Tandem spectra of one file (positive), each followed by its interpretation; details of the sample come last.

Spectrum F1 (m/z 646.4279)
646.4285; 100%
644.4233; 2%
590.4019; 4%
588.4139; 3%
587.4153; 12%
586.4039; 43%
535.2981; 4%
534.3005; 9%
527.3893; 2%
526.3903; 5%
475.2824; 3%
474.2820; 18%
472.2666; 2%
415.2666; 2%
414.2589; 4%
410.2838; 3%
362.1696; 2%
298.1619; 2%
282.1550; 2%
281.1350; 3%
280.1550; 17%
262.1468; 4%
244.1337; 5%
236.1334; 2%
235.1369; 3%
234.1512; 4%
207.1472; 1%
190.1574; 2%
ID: Tentative composition C35H61NNaO8+. A better scan would help confirm this. Observed at 9.2 min.

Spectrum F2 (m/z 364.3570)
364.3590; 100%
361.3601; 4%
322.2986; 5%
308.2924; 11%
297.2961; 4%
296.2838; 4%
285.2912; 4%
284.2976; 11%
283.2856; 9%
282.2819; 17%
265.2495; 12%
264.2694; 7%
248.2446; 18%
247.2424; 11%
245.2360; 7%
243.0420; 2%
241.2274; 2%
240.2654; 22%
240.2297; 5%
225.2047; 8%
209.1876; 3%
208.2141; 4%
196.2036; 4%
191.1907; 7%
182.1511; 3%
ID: Tentative composition C24H46NO+. A better scan would help confirm this. Observed at 9.2 min.

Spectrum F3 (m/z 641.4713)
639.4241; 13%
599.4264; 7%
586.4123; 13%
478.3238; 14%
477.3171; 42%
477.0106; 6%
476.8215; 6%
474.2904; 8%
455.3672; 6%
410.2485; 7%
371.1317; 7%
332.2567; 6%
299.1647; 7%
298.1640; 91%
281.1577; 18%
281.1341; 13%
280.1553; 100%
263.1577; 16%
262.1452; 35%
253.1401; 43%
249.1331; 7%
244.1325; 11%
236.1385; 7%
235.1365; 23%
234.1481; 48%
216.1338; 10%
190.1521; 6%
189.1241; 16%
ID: Tentative composition C35H65N2O8+. This ion alone may not settle the call. Observed at 9.2 min.
Fragment ions: m/z 189.1241 C8H17N2O3+; m/z 234.1481 C14H20NO2+; m/z 235.1365 C17H17N+•; m/z 244.1325 C15H18NO2+; m/z 249.1331 C11H21O6+; m/z 253.1401 C9H21N2O6+; m/z 262.1452 C18H18N2+•; m/z 280.1553 C15H22NO4+; m/z 281.1341 C10H21N2O7+; m/z 298.1640 C15H24NO5+; m/z 332.2567 C21H34NO2+; m/z 477.3171 C23H45N2O8+; m/z 599.4264 C32H59N2O8+

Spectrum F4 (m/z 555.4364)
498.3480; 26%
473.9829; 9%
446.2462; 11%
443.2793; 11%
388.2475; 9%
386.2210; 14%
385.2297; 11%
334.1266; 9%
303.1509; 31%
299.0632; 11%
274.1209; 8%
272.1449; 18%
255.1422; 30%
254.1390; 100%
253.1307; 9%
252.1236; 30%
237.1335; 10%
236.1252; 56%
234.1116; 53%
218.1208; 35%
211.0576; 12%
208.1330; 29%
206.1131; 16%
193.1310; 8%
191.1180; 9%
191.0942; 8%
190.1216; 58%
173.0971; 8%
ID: Likely formula C31H55NO6 ([M+NH4]+, ion C31H59N2O6+). This ion alone may not settle the call. Observed at 9.2 min.
Fragment ions: m/z 190.1216 C12H16NO+; m/z 191.1180 C11H15N2O+; m/z 208.1330 C12H18NO2+; m/z 234.1116 C13H16NO3+; m/z 237.1335 C10H21O6+; m/z 252.1236 C13H18NO4+; m/z 254.1390 C13H20NO4+

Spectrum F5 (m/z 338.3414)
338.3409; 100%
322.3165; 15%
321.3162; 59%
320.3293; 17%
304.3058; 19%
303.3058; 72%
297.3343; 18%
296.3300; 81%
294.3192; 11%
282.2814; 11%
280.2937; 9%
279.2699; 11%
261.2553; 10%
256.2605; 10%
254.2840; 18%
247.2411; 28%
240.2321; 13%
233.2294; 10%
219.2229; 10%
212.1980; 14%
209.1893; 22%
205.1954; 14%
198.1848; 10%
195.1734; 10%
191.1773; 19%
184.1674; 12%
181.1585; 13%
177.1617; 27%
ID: A weak lead: FA 22:1 amide, C22H43NO, [M+H]+. Observed at 9.2 min.
Fragment ions: m/z 181.1585 C12H21O+; m/z 195.1734 C13H23O+; m/z 198.1848 C12H24NO+; m/z 209.1893 C14H25O+; m/z 240.2321 C15H30NO+; m/z 254.2840 C17H36N+; m/z 296.3300 C20H42N+; m/z 303.3058 C22H39+; m/z 320.3293 C22H42N+; m/z 321.3162 C22H41O+; m/z 338.3409 C22H44NO+ precursor

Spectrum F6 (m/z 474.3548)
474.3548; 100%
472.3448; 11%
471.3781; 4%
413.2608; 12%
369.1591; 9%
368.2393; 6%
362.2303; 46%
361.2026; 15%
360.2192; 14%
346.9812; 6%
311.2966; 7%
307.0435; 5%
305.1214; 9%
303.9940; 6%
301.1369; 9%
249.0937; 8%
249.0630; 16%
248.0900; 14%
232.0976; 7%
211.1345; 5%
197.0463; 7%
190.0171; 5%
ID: Tentative composition C29H48NO4+. A better scan would help confirm this. Observed at 9.3 min.

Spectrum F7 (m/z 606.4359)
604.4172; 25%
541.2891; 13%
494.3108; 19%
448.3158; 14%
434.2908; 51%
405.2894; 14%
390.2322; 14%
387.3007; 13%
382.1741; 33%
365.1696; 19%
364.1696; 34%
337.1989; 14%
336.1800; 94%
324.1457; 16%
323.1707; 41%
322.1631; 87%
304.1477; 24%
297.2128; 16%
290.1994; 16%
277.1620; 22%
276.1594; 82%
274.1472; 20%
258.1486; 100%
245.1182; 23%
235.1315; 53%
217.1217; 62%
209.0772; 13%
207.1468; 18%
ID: Tentative composition C35H60NO7+. Observed at 9.4 min.
Fragment ions: m/z 217.1217 C14H17O2+; m/z 245.1182 C15H17O3+; m/z 258.1486 C16H20NO2+; m/z 276.1594 C16H22NO3+; m/z 322.1631 C17H24NO5+; m/z 336.1800 C18H26NO5+; m/z 434.2908 C25H40NO5+; m/z 448.3158 C27H44O5+•; m/z 494.3108 C27H44NO7+

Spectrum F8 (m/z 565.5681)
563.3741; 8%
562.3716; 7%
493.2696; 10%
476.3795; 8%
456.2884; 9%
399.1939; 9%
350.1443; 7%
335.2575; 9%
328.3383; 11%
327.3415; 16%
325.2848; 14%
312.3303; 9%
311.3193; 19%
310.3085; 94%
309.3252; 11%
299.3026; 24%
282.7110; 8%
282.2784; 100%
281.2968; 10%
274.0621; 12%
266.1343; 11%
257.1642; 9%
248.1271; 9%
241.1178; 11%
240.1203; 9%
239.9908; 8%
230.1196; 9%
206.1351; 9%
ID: Composition C36H73N2O2+; not identified further. A better scan would help confirm this. Observed at 9.4 min.

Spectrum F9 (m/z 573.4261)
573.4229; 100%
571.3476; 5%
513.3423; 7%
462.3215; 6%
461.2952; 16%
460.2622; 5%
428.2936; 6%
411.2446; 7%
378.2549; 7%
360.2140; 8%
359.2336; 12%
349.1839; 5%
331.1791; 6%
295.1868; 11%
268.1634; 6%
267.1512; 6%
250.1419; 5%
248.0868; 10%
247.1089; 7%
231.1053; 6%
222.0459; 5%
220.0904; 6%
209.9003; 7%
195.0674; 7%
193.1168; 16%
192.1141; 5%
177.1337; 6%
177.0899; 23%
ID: Tentative composition C32H58N2NaO5+. This ion alone may not settle the call. Observed at 9.4 min.

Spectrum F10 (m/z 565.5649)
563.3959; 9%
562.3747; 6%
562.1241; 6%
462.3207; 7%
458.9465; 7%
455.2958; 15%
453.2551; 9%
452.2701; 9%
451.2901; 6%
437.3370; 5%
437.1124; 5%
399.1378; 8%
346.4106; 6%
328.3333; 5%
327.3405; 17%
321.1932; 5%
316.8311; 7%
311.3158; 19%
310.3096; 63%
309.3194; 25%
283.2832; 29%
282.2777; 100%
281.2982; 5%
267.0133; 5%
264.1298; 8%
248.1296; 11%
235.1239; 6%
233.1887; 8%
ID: Tentative composition C36H73N2O2+. Observed at 9.4 min.
Chance of each structure for C36H72N2O2 [M+H]+: 0.15 N-[2-(hexadecanoylamino)ethyl]octadecanamide, CCCCCCCCCCCCCCCCCC(=O)NCCNC(=O)CCCCCCCCCCCCCCC; 0.06 N-[4-(hexadecanoylamino)butyl]hexadecanamide, CCCCCCCCCCCCCCCC(=O)NCCCCNC(=O)CCCCCCCCCCCCCCC; 0.79 not listed
Fragment ions: m/z 233.1887 C16H25O+; m/z 282.2777 C18H36NO+; m/z 310.3096 C20H40NO+

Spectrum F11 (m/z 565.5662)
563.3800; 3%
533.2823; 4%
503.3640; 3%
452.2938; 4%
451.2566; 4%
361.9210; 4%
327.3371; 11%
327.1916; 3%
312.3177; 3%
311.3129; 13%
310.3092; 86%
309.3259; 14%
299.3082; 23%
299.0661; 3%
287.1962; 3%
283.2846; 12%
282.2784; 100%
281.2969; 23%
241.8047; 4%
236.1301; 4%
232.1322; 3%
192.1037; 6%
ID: Likely N-[2-(hexadecanoylamino)ethyl]octadecanamide, CCCCCCCCCCCCCCCCCC(=O)NCCNC(=O)CCCCCCCCCCCCCCC or a close isomer (C36H72N2O2, [M+H]+). Likely class: Fatty Acyls. A better scan would help confirm this. Observed at 9.4 min.
Chance of each structure for C36H72N2O2 [M+H]+: 0.74 N-[2-(hexadecanoylamino)ethyl]octadecanamide, CCCCCCCCCCCCCCCCCC(=O)NCCNC(=O)CCCCCCCCCCCCCCC; 0.26 not listed
Fragment ions: m/z 282.2784 C18H36NO+; m/z 309.3259 C20H41N2+; m/z 310.3092 C20H40NO+; m/z 327.3371 C20H43N2O+

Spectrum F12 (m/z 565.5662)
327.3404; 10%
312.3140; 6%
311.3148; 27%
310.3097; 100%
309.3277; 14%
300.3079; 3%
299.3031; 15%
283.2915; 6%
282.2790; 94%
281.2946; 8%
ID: Likely N-[2-(hexadecanoylamino)ethyl]octadecanamide, CCCCCCCCCCCCCCCCCC(=O)NCCNC(=O)CCCCCCCCCCCCCCC or a close isomer (C36H72N2O2, [M+H]+). Likely class: Fatty Acyls. A better scan would help confirm this. Observed at 9.5 min.
Chance of each structure for C36H72N2O2 [M+H]+: 0.74 N-[2-(hexadecanoylamino)ethyl]octadecanamide, CCCCCCCCCCCCCCCCCC(=O)NCCNC(=O)CCCCCCCCCCCCCCC; 0.26 not listed
Fragment ions: m/z 281.2946 C18H37N2+; m/z 282.2790 C18H36NO+; m/z 310.3097 C20H40NO+

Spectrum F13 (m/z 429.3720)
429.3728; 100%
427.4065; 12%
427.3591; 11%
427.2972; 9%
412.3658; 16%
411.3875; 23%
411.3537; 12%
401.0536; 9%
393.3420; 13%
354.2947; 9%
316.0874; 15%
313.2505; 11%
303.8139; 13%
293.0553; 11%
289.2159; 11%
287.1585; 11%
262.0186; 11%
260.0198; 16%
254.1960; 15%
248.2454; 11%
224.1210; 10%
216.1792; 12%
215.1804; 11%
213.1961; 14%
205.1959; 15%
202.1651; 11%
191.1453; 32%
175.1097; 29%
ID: Tentative composition C29H49O2+. Some main peaks are unassigned, so the spectrum may be mixed. Observed at 9.5 min.

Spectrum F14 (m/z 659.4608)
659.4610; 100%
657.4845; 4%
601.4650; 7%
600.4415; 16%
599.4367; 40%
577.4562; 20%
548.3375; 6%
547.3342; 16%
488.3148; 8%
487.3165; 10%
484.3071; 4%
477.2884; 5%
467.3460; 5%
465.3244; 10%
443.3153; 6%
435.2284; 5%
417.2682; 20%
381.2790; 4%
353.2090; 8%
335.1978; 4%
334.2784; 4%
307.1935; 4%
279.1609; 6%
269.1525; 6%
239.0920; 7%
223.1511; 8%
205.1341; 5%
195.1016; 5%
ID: Likely formula C36H64N2O7 ([M+Na]+, ion C36H64N2NaO7+). Likely class: Carboxylic acids and derivatives. A better scan would help confirm this. Observed at 9.5 min.
Fragment ions: m/z 195.1016 C11H15O3+; m/z 205.1341 C12H17N2O+; m/z 239.0920 C12H15O5+; m/z 269.1525 C18H21O2+; m/z 279.1609 C19H21NO+•; m/z 307.1935 C21H25NO+•; m/z 353.2090 C21H30NaO3+; m/z 443.3153 C28H43O4+; m/z 547.3342 C28H48N2NaO7+; m/z 599.4367 C34H60N2NaO5+; m/z 601.4650 C35H64NNaO5+•; m/z 659.4610 C36H64N2NaO7+ precursor

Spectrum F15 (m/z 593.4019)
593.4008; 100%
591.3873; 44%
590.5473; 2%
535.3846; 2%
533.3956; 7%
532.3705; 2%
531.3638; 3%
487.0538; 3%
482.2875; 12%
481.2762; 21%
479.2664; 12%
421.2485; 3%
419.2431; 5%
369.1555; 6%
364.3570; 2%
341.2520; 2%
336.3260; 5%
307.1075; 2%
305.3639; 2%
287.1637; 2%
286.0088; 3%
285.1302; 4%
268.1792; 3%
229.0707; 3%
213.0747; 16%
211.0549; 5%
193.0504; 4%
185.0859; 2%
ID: Tentative composition C32H58NaO8+. Observed at 9.6 min.

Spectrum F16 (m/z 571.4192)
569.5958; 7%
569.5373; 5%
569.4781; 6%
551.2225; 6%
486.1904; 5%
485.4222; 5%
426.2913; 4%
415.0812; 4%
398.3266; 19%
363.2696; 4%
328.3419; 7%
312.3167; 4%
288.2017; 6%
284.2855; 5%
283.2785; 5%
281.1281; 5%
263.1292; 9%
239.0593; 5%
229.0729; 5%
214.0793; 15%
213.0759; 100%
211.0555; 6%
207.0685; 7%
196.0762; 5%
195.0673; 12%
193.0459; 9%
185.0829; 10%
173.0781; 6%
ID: Tentative composition C32H59O8+. A better scan would help confirm this. Observed at 9.6 min.
Chance of each structure for C32H58O8 [M+H]+: 0.09 tris(2-ethylhexyl) 2-acetyloxypropane-1,2,3-tricarboxylate, CCCCC(CC)COC(=O)CC(CC(=O)OCC(CC)CCCC)(OC(C)=O)C(=O)OCC(CC)CCCC; 0.03 CCCCOC(=O)C(CCCC)(CCCC)C(O)(C(=O)OCCCC)C(CCCC)(C(C)=O)C(=O)OCCCC; 0.88 not listed
Fragment ions: m/z 213.0759 C10H13O5+

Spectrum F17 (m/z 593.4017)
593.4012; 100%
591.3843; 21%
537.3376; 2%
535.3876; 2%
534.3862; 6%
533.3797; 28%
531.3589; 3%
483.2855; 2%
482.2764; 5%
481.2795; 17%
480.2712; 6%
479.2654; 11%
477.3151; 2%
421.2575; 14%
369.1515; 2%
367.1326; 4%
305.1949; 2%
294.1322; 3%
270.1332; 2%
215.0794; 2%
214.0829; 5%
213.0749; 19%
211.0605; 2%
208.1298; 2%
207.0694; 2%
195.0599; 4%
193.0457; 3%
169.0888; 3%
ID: Tentatively tris(2-ethylhexyl) 2-acetyloxypropane-1,2,3-tricarboxylate, CCCCC(CC)COC(=O)CC(CC(=O)OCC(CC)CCCC)(OC(C)=O)C(=O)OCC(CC)CCCC (C32H58O8, [M+Na]+). Likely class: Carboxylic acids and derivatives. Observed at 9.6 min.
Chance of each structure for C32H58O8 [M+Na]+: 0.55 tris(2-ethylhexyl) 2-acetyloxypropane-1,2,3-tricarboxylate, CCCCC(CC)COC(=O)CC(CC(=O)OCC(CC)CCCC)(OC(C)=O)C(=O)OCC(CC)CCCC; 0.06 CC(=O)OC(CC(=O)OCCCCCC(C)C)(CC(=O)OCCCCCC(C)C)C(=O)OCCCCCC(C)C; 0.39 not listed
Fragment ions: m/z 211.0605 C10H11O5+; m/z 213.0749 C10H13O5+; m/z 214.0829 C10H14O5+•; m/z 305.1949 C15H29O6+; m/z 369.1515 C16H26NaO8+; m/z 421.2575 C22H38NaO6+; m/z 480.2712 C24H41NaO8+•; m/z 533.3797 C30H54NaO6+; m/z 537.3376 C28H50NaO8+; m/z 593.4012 C32H58NaO8+ precursor

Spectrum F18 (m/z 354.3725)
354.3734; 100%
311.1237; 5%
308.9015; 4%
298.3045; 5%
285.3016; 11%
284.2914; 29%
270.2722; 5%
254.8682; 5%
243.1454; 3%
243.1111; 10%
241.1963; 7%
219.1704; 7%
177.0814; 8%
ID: Tentative composition C23H48NO+. Observed at 9.6 min.

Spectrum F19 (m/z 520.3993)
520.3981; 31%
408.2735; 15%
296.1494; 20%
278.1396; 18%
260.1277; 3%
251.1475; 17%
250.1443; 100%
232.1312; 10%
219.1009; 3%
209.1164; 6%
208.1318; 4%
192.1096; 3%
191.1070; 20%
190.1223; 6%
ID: Tentative composition C31H54NO5+. A better scan would help confirm this. Observed at 9.6 min.
Fragment ions: m/z 190.1223 C12H16NO+; m/z 191.1070 C12H15O2+; m/z 209.1164 C12H17O3+; m/z 250.1443 C14H20NO3+; m/z 278.1396 C15H20NO4+; m/z 296.1494 C15H22NO5+; m/z 408.2735 C23H38NO5+; m/z 520.3981 C31H54NO5+ precursor

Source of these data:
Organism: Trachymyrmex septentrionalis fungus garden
Mass spectrometer: maXis
Study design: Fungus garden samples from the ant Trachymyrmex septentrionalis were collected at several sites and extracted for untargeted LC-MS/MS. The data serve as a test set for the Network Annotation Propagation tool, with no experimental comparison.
Material: fungus garden
Method: C18 reversed phase, ESI, maXis Q-TOF
Extract: dichloromethane/methanol
Data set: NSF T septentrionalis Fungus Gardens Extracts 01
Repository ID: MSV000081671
